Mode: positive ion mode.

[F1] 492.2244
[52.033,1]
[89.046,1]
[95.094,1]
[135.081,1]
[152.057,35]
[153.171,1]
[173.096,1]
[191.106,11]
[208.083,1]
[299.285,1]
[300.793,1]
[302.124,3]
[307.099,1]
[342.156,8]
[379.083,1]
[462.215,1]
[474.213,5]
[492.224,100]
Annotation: Ion C26H30N5O5+, likely [M+H]+ of C26H29N5O5; structure open. Class: Imidazopyrimidines. Retention time: 371 s.
Peak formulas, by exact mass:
  m/z 492.224 C26H30N5O5+ precursor
  m/z 474.213 C26H28N5O4+
  m/z 342.156 C17H20N5O3+
  m/z 208.083 C8H10N5O2+
  m/z 191.106 C12H15O2+
  m/z 152.057 C5H6N5O+

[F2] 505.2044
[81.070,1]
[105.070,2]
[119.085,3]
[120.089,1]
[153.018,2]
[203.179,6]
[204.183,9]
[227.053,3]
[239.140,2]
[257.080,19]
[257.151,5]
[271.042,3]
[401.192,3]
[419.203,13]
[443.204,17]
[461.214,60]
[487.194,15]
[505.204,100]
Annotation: Ion C24H34NaO10+, likely [M+Na]+ of C24H34O10; structure open. Class: Prenol lipids. Retention time: 360 s.
Peak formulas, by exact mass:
  m/z 505.204 C24H34NaO10+ precursor
  m/z 487.194 C24H32NaO9+
  m/z 461.214 C23H34NaO8+
  m/z 443.204 C23H32NaO7+
  m/z 419.203 C21H32NaO7+
  m/z 257.151 C15H22NaO2+
  m/z 257.080 C15H13O4+
  m/z 227.053 C8H12NaO6+
  m/z 203.179 C15H23+
  m/z 119.085 C9H11+

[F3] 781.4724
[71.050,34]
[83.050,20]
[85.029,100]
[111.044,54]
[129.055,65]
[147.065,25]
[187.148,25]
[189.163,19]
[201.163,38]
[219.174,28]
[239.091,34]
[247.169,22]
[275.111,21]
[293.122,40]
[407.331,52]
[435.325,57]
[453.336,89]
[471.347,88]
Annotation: [M+H]+ of C42H68O13; a weak lead is CC1OC(OC2CCC3(C)C(CCC4(C)C3CC=C3C5CC(C)(C)CCC5(C(=O)O)CCC34C)C2(C)CO)C(OC2OC(CO)C(O)C(O)C2O)C(O)C1O or something close to it. Retention time: 343 s.
Peak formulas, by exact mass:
  m/z 471.347 C30H47O4+
  m/z 453.336 C30H45O3+
  m/z 407.331 C29H43O+
  m/z 293.122 C12H21O8+
  m/z 247.169 C16H23O2+
  m/z 239.091 C12H15O5+
  m/z 219.174 C15H23O+
  m/z 201.163 C15H21+
  m/z 189.163 C14H21+
  m/z 187.148 C14H19+
  m/z 147.065 C6H11O4+
  m/z 129.055 C6H9O3+
  m/z 111.044 C6H7O2+
  m/z 85.029 C4H5O2+
  m/z 83.050 C5H7O+
  m/z 71.050 C4H7O+

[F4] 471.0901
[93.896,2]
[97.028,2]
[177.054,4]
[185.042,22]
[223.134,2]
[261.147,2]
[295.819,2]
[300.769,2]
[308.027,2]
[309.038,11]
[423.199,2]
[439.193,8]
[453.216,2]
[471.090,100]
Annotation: Ion C21H20NaO11+, likely [M+Na]+ of C21H20O11; structure open. Retention time: 285 s.
Peak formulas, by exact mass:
  m/z 471.090 C21H20NaO11+ precursor
  m/z 309.038 C15H10NaO6+
  m/z 185.042 C6H10NaO5+
  m/z 177.054 C10H9O3+
  m/z 97.028 C5H5O2+

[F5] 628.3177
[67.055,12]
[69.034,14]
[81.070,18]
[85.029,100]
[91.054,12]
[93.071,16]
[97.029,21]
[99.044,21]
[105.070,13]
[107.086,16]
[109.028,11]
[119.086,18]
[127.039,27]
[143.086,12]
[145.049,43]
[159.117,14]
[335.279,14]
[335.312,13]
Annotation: Ion C27H50NO15+, likely [M+NH4]+ of C27H46O15; structure open. Retention time: 287 s.
Candidates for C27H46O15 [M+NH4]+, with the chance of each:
  OCC1OC(OCC2OC(OC3CC(O)C4CCC(C5CCC(O)C(O)C5)OC4C3)C(O)C(O)C2O)C(O)C(O)C1O, p=14%
  OCC1OC(OC2C(OC3CC4CCC(O)CC4OC3C3CCC(O)C(O)C3)OC(CO)C(O)C2O)C(O)C(O)C1O, p=8%
  COC1CC(C2OC3CC(O)CC(O)C3CC2OC2OC(CO)C(O)C(O)C2OC2OCC(O)C(O)C2O)CCC1O, p=7%
  OCC1OC(OCC2OC(OC3CC4C(O)CC(O)CC4OC3C3CCC(O)CC3)C(O)C(O)C2O)C(O)C(O)C1O, p=6%
  OCC1OC(OC2CC(O)CC3OC(C4CCC(O)CC4)C(OC4OC(CO)C(O)C(O)C4O)CC23)C(O)C(O)C1O, p=6%
  not listed, p=59%
Peak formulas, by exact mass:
  m/z 335.279 C18H39O5+
  m/z 159.117 C12H15+
  m/z 145.049 C6H9O4+
  m/z 143.086 C11H11+
  m/z 127.039 C6H7O3+
  m/z 119.086 C9H11+
  m/z 109.028 C6H5O2+
  m/z 107.086 C8H11+
  m/z 105.070 C8H9+
  m/z 99.044 C5H7O2+
  m/z 97.029 C5H5O2+
  m/z 93.071 C7H9+
  m/z 91.054 C7H7+
  m/z 85.029 C4H5O2+
  m/z 81.070 C6H9+
  m/z 69.034 C4H5O+
  m/z 67.055 C5H7+

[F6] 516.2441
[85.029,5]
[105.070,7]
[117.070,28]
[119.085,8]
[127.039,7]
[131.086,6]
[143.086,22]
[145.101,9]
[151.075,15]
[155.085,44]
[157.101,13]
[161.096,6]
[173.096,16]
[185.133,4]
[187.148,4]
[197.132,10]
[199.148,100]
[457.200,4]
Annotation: Ion C24H38NO11+, likely [M+NH4]+ of C24H34O11; structure open. A better scan would help confirm this. Retention time: 359 s.
Peak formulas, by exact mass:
  m/z 199.148 C15H19+
  m/z 197.132 C15H17+
  m/z 187.148 C14H19+
  m/z 173.096 C12H13O+
  m/z 161.096 C11H13O+
  m/z 157.101 C12H13+
  m/z 155.085 C12H11+
  m/z 151.075 C9H11O2+
  m/z 145.101 C11H13+
  m/z 143.086 C11H11+
  m/z 131.086 C10H11+
  m/z 127.039 C6H7O3+
  m/z 119.085 C9H11+
  m/z 117.070 C9H9+
  m/z 105.070 C8H9+
  m/z 85.029 C4H5O2+

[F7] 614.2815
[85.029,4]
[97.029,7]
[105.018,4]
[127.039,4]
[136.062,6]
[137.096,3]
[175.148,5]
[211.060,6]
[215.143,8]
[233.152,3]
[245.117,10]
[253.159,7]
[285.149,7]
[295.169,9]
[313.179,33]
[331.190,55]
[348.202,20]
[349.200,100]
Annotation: Best ion formula, uncertain: C29H44NO13+. Retention time: 317 s.
Peak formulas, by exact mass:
  m/z 349.200 C20H29O5+
  m/z 348.202 C16H30NO7+
  m/z 331.190 C20H27O4+
  m/z 313.179 C20H25O3+
  m/z 295.169 C20H23O2+
  m/z 285.149 C18H21O3+
  m/z 253.159 C18H21O+
  m/z 245.117 C15H17O3+
  m/z 215.143 C15H19O+
  m/z 211.060 C10H11O5+
  m/z 175.148 C13H19+
  m/z 97.029 C5H5O2+
  m/z 85.029 C4H5O2+

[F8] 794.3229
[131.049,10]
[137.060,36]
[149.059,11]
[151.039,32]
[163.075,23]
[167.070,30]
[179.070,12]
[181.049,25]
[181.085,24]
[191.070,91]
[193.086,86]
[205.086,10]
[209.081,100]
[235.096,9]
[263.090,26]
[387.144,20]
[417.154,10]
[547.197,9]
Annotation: [M+NH4]+ of C38H48O17; a weak lead is COc1cc(C(O)C(CO)Oc2c(OC)cc(C3OC(c4cc(OC)c(O)c(OC)c4)C4COCC34)cc2OC)ccc1OC1OC(CO)C(O)C(O)C1O or something close to it. Class: Lignan glycosides. Retention time: 304 s.
Peak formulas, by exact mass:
  m/z 417.154 C22H25O8+
  m/z 387.144 C21H23O7+
  m/z 235.096 C13H15O4+
  m/z 209.081 C11H13O4+
  m/z 205.086 C12H13O3+
  m/z 193.086 C11H13O3+
  m/z 191.070 C11H11O3+
  m/z 181.085 C10H13O3+
  m/z 181.049 C9H9O4+
  m/z 179.070 C10H11O3+
  m/z 167.070 C9H11O3+
  m/z 151.039 C8H7O3+
  m/z 149.059 C9H9O2+
  m/z 137.060 C8H9O2+
  m/z 131.049 C9H7O+

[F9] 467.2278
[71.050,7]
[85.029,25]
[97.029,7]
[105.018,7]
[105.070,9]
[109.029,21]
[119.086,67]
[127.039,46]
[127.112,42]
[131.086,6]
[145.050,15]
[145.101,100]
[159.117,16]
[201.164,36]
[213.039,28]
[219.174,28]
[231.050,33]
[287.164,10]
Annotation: Best ion formula, uncertain: C24H35O9+. Class: Prenol lipids. Retention time: 294 s.
Peak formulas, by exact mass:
  m/z 287.164 C18H23O3+
  m/z 231.050 C9H11O7+
  m/z 219.174 C15H23O+
  m/z 213.039 C9H9O6+
  m/z 201.164 C15H21+
  m/z 159.117 C12H15+
  m/z 145.101 C11H13+
  m/z 145.050 C6H9O4+
  m/z 131.086 C10H11+
  m/z 127.112 C8H15O+
  m/z 127.039 C6H7O3+
  m/z 119.086 C9H11+
  m/z 109.029 C6H5O2+
  m/z 105.070 C8H9+
  m/z 105.018 C3H5O4+
  m/z 97.029 C5H5O2+
  m/z 85.029 C4H5O2+
  m/z 71.050 C4H7O+

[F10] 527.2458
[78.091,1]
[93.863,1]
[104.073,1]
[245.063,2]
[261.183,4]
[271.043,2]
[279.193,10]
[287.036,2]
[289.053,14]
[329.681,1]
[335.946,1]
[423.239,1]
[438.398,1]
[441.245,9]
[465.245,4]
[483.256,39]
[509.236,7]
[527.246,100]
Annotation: Ion C24H40NaO11+, likely [M+Na]+ of C24H40O11; structure open. Retention time: 319 s.
Peak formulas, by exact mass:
  m/z 527.246 C24H40NaO11+ precursor
  m/z 509.236 C24H38NaO10+
  m/z 483.256 C23H40NaO9+
  m/z 441.245 C21H38NaO8+
  m/z 289.053 C9H14NaO9+
  m/z 279.193 C15H28NaO3+
  m/z 271.043 C9H12NaO8+
  m/z 261.183 C15H26NaO2+
  m/z 245.063 C8H14NaO7+

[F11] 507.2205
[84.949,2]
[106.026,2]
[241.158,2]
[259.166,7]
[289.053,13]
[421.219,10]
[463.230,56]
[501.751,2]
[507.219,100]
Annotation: Ion C24H36NaO10+, likely [M+Na]+ of C24H36O10; structure open. Class: Prenol lipids. Retention time: 365 s.
Peak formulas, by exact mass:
  m/z 507.219 C24H36NaO10+ precursor
  m/z 463.230 C23H36NaO8+
  m/z 421.219 C21H34NaO7+
  m/z 289.053 C9H14NaO9+

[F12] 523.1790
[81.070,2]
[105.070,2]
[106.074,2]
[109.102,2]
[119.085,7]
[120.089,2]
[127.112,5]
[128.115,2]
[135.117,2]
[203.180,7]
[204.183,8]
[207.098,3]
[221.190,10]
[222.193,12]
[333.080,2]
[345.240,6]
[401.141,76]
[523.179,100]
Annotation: Ion C23H32NaO12+, likely [M+Na]+ of C23H32O12; structure open. A better scan would help confirm this. Retention time: 300 s.
Peak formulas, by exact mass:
  m/z 523.179 C23H32NaO12+ precursor
  m/z 401.141 C16H26NaO10+
  m/z 221.190 C15H25O+
  m/z 203.180 C15H23+
  m/z 127.112 C8H15O+
  m/z 119.085 C9H11+

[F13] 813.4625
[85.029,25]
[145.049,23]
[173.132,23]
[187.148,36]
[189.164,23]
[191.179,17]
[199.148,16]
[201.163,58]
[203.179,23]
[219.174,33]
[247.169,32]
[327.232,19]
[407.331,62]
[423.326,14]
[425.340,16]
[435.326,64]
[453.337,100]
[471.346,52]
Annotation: [M+H]+ of C42H68O15; probably 3-Glu-28-Glu-Bayogenin (NMR), CC1(C)CCC2(C(=O)OC3OC(CO)C(O)C(O)C3O)CCC3(C)C(=CCC4C5(C)CC(O)C(OC6OC(CO)C(O)C(O)C6O)C(C)(CO)C5CCC43C)C2C1 or a near isomer. Class: Prenol lipids. Retention time: 352 s.
Peak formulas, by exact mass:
  m/z 471.346 C30H47O4+
  m/z 453.337 C30H45O3+
  m/z 435.326 C30H43O2+
  m/z 423.326 C29H43O2+
  m/z 407.331 C29H43O+
  m/z 327.232 C22H31O2+
  m/z 247.169 C16H23O2+
  m/z 219.174 C15H23O+
  m/z 203.179 C15H23+
  m/z 201.163 C15H21+
  m/z 199.148 C15H19+
  m/z 191.179 C14H23+
  m/z 189.164 C14H21+
  m/z 187.148 C14H19+
  m/z 173.132 C13H17+
  m/z 145.049 C6H9O4+
  m/z 85.029 C4H5O2+

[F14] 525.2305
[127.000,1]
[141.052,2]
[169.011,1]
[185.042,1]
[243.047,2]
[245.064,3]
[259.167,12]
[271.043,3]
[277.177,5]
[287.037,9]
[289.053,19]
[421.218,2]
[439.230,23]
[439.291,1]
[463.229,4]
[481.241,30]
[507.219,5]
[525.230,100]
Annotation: Ion C24H38NaO11+, likely [M+Na]+ of C24H38O11; structure open. Retention time: 355 s.
Peak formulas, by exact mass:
  m/z 525.230 C24H38NaO11+ precursor
  m/z 507.219 C24H36NaO10+
  m/z 481.241 C23H38NaO9+
  m/z 439.230 C21H36NaO8+
  m/z 289.053 C9H14NaO9+
  m/z 287.037 C9H12NaO9+
  m/z 277.177 C15H26NaO3+
  m/z 271.043 C9H12NaO8+
  m/z 259.167 C15H24NaO2+
  m/z 245.064 C8H14NaO7+
  m/z 243.047 C8H12NaO7+
  m/z 185.042 C6H10NaO5+
  m/z 141.052 C5H10NaO3+
  m/z 127.000 C3H4NaO4+

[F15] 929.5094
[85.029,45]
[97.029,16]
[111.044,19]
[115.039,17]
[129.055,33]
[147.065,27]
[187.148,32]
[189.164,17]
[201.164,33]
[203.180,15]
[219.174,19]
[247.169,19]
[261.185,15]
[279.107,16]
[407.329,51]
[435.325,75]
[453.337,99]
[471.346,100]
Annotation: [M+H]+ of C47H76O18; a weak lead is CC1OC(OC2C(OC(=O)C34CCC(C)(C)CC3C3=CCC5C6(C)CC(O)C(OC7OCC(O)C(O)C7O)C(C)(CO)C6CCC5(C)C3(C)CC4)OC(CO)C(O)C2O)C(O)C(O)C1O or something close to it. Class: Prenol lipids. Retention time: 333 s.
Peak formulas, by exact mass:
  m/z 471.346 C30H47O4+
  m/z 453.337 C30H45O3+
  m/z 435.325 C30H43O2+
  m/z 279.107 C11H19O8+
  m/z 261.185 C17H25O2+
  m/z 247.169 C16H23O2+
  m/z 219.174 C15H23O+
  m/z 203.180 C15H23+
  m/z 201.164 C15H21+
  m/z 189.164 C14H21+
  m/z 187.148 C14H19+
  m/z 147.065 C6H11O4+
  m/z 129.055 C6H9O3+
  m/z 115.039 C5H7O3+
  m/z 111.044 C6H7O2+
  m/z 97.029 C5H5O2+
  m/z 85.029 C4H5O2+

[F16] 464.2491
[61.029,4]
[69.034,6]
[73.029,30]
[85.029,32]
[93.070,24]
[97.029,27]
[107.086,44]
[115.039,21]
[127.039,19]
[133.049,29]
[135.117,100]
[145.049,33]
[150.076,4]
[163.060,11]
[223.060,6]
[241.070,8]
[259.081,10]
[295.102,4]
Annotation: [M+NH4]+ of C21H34O10; a weak lead is CC1(C)C2C=C(COC3OC(COC4OCC(O)(CO)C4O)C(O)C(O)C3O)CC1C2 or something close to it. Class: Prenol lipids. Retention time: 309 s.
Candidates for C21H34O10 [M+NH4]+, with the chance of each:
  CC1(C)C2CC=C(COC3OC(COC4OCC(O)(CO)C4O)C(O)C(O)C3O)C1C2, p=7%
  CC1(C)C2CC=C(COC3OC(COC4OC(CO)C(O)C4O)C(O)C(O)C3O)C1C2, p=6%
  CC1(C)C2C=C(COC3OC(COC4OCC(O)(CO)C4O)C(O)C(O)C3O)CC1C2, p=6%
  CC1(C)C2CC=C(COC3OC(COC4OCC(O)C(O)C4O)C(O)C(O)C3O)C1C2, p=5%
  not listed, p=76%
Peak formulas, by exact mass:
  m/z 259.081 C11H15O7+
  m/z 241.070 C11H13O6+
  m/z 223.060 C11H11O5+
  m/z 163.060 C6H11O5+
  m/z 145.049 C6H9O4+
  m/z 135.117 C10H15+
  m/z 133.049 C5H9O4+
  m/z 127.039 C6H7O3+
  m/z 115.039 C5H7O3+
  m/z 107.086 C8H11+
  m/z 97.029 C5H5O2+
  m/z 93.070 C7H9+
  m/z 85.029 C4H5O2+
  m/z 73.029 C3H5O2+
  m/z 69.034 C4H5O+

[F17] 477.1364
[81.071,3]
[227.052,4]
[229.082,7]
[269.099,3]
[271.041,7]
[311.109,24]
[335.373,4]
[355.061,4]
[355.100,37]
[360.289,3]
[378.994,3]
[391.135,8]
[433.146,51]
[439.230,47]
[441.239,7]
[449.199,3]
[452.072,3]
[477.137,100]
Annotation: Best ion formula, uncertain: C21H26NaO11+. A better scan would help confirm this. Retention time: 342 s.

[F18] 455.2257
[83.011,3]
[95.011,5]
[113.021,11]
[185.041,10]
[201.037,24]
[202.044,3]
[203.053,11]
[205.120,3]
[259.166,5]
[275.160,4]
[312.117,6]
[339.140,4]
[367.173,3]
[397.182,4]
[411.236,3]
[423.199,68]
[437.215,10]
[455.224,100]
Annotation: Ion C21H36NaO9+, likely [M+Na]+ of C21H36O9; structure open. A better scan would help confirm this. Retention time: 311 s.
Peak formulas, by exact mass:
  m/z 455.224 C21H36NaO9+ precursor
  m/z 437.215 C21H34NaO8+
  m/z 423.199 C20H32NaO8+
  m/z 367.173 C17H28NaO7+
  m/z 205.120 C11H18NaO2+
  m/z 203.053 C6H12NaO6+
  m/z 201.037 C6H10NaO6+
  m/z 185.041 C6H10NaO5+
  m/z 113.021 C3H6NaO3+
  m/z 95.011 C3H4NaO2+
  m/z 83.011 C2H4NaO2+

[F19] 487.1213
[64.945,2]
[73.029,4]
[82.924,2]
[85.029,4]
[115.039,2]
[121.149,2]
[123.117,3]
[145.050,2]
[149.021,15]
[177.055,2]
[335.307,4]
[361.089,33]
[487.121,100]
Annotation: [M+Na]+ of C22H24O11; a weak lead is COc1cc(C=CC(=O)OCC2OC(Oc3c(C)occc3=O)C(O)C(O)C2O)ccc1O or something close to it. Class: Cinnamic acids and derivatives. Retention time: 290 s.
Candidates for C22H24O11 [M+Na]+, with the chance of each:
  COc1cc(C=CC(=O)OCC2OC(Oc3c(C)occc3=O)C(O)C(O)C2O)ccc1O, p=60%
  not listed, p=40%
Peak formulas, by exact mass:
  m/z 487.121 C22H24NaO11+ precursor
  m/z 361.089 C16H18NaO8+
  m/z 177.055 C10H9O3+
  m/z 149.021 C6H6NaO3+
  m/z 145.050 C6H9O4+
  m/z 123.117 C9H15+
  m/z 115.039 C5H7O3+
  m/z 85.029 C4H5O2+
  m/z 73.029 C3H5O2+

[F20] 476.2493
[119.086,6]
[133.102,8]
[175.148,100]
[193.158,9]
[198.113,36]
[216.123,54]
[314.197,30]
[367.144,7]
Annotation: Best ion formula, uncertain: C22H38NO10+. Retention time: 299 s.
Peak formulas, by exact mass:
  m/z 314.197 C16H28NO5+
  m/z 216.123 C10H18NO4+
  m/z 198.113 C10H16NO3+
  m/z 193.158 C13H21O+
  m/z 175.148 C13H19+
  m/z 133.102 C10H13+
  m/z 119.086 C9H11+

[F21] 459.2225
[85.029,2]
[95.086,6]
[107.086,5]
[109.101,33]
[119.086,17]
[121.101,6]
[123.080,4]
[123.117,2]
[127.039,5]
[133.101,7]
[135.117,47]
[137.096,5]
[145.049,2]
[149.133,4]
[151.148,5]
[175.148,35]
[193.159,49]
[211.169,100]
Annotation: [M+H]+ of C22H34O10; a weak lead is CC1=CC(=O)CC(C)(C)C1CCC(C)OC1OC(COC(=O)CC(=O)O)C(O)C(O)C1O or something close to it. Class: Fatty Acyls. Retention time: 311 s.
Candidates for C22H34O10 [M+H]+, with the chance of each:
  CC1=CC(=O)CC(C)(C)C1CCC(C)OC1OC(COC(=O)CC(=O)O)C(O)C(O)C1O, p=70%
  not listed, p=30%
Peak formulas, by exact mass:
  m/z 211.169 C13H23O2+
  m/z 193.159 C13H21O+
  m/z 175.148 C13H19+
  m/z 151.148 C11H19+
  m/z 149.133 C11H17+
  m/z 137.096 C9H13O+
  m/z 135.117 C10H15+
  m/z 133.101 C10H13+
  m/z 127.039 C6H7O3+
  m/z 123.080 C8H11O+
  m/z 121.101 C9H13+
  m/z 119.086 C9H11+
  m/z 109.101 C8H13+
  m/z 107.086 C8H11+
  m/z 95.086 C7H11+

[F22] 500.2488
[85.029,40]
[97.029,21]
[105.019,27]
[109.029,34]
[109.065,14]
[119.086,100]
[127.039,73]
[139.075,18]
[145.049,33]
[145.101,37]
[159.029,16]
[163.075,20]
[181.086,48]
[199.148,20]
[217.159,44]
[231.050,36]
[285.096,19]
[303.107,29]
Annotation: Ion C24H38NO10+, likely [M+NH4]+ of C24H34O10; structure open. Retention time: 354 s.
Peak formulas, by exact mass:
  m/z 303.107 C13H19O8+
  m/z 285.096 C13H17O7+
  m/z 231.050 C9H11O7+
  m/z 217.159 C15H21O+
  m/z 199.148 C15H19+
  m/z 181.086 C10H13O3+
  m/z 163.075 C10H11O2+
  m/z 159.029 C6H7O5+
  m/z 145.101 C11H13+
  m/z 145.049 C6H9O4+
  m/z 139.075 C8H11O2+
  m/z 127.039 C6H7O3+
  m/z 119.086 C9H11+
  m/z 109.065 C7H9O+
  m/z 109.029 C6H5O2+
  m/z 105.019 C3H5O4+
  m/z 97.029 C5H5O2+
  m/z 85.029 C4H5O2+

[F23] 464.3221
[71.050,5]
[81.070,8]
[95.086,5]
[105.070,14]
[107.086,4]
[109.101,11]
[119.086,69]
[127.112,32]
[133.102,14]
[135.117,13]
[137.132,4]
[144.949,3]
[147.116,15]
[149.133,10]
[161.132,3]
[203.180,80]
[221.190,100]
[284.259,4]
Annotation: Ion C23H46NO8+, likely [M+NH4]+ of C23H42O8; structure open. Retention time: 290 s.
Peak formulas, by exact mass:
  m/z 284.259 C17H34NO2+
  m/z 221.190 C15H25O+
  m/z 203.180 C15H23+
  m/z 149.133 C11H17+
  m/z 147.116 C11H15+
  m/z 135.117 C10H15+
  m/z 133.102 C10H13+
  m/z 127.112 C8H15O+
  m/z 119.086 C9H11+
  m/z 109.101 C8H13+
  m/z 105.070 C8H9+
  m/z 95.086 C7H11+
  m/z 81.070 C6H9+
  m/z 71.050 C4H7O+

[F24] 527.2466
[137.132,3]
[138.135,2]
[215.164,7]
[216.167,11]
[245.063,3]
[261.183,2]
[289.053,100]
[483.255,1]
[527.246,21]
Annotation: Best ion formula, uncertain: C24H40NaO11+. Retention time: 294 s.
Peak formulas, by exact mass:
  m/z 527.246 C24H40NaO11+ precursor
  m/z 289.053 C9H14NaO9+
  m/z 215.164 C12H23O3+

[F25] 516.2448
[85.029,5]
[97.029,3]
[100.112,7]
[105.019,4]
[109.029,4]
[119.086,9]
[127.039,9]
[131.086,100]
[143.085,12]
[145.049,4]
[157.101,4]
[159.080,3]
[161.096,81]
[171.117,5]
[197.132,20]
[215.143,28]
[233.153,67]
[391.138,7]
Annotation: Tentative formulas, best first: C24H38NO11+ (88% of fragment height). By mass alone: 161.096 C11H13O+, 143.085 C11H11+, 131.086 C10H11+, 127.039 C6H7O3+, 119.086 C9H11+, 100.112 C6H14N+. Retention time: 293 s.

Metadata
Species: Paeonia
Acquired on: Orbitrap Fusion
This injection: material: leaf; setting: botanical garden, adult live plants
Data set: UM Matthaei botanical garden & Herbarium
Tags: Plant peptides
